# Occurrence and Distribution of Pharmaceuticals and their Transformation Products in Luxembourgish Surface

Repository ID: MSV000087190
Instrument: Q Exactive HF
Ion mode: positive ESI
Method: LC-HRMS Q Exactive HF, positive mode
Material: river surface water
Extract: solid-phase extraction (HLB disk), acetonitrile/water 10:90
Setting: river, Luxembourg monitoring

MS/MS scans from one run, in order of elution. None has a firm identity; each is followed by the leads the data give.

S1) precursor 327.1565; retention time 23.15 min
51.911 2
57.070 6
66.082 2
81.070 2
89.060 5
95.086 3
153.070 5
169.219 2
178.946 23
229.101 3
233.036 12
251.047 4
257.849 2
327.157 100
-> Tentative composition C18H24NaO4+. This scan alone may not settle the call.

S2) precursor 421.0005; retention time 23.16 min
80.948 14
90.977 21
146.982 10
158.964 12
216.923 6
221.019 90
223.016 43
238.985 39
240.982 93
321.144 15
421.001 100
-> Tentatively Sucralose, OCC1OC(OC2(CCl)OC(CCl)C(O)C2O)C(O)C(O)C1Cl or a related isomer (C12H19Cl3O8, [M+Na]+). What was isolated is the M+2 isotope of that ion.

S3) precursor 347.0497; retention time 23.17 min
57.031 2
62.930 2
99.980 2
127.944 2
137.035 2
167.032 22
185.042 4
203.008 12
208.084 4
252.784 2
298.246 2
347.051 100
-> No confident formula. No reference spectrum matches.

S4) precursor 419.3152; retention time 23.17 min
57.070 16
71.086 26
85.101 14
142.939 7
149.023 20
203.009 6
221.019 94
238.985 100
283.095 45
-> Likely formula C26H42O4 ([M+H]+, ion C26H43O4+). Some main peaks are unassigned, so the spectrum may be mixed.

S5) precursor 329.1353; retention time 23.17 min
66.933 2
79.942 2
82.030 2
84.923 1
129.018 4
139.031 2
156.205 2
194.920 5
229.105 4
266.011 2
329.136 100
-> Tentative composition C17H22NaO5+. This scan alone may not settle the call.

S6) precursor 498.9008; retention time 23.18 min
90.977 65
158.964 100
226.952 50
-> Likely salt cluster ion: C7H3O10F6Na6+.

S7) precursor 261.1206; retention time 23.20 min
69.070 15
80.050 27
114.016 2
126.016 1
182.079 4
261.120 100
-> Likely formula C12H16F3N2O ([M]+, ion C12H16F3N2O+).
Peak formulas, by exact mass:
261.120 C12H16F3N2O+ precursor
126.016 C3H3F3NO+
80.050 C5H6N+
69.070 C5H9+
Chance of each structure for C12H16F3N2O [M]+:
O=C(NCCCCC[n+]1ccccc1)C(F)(F)F (in silico): 0.21
other: 0.79

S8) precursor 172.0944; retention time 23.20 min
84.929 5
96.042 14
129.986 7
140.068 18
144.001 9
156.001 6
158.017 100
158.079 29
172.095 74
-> Likely magnesium adduct ion: MgC7H16O3+.
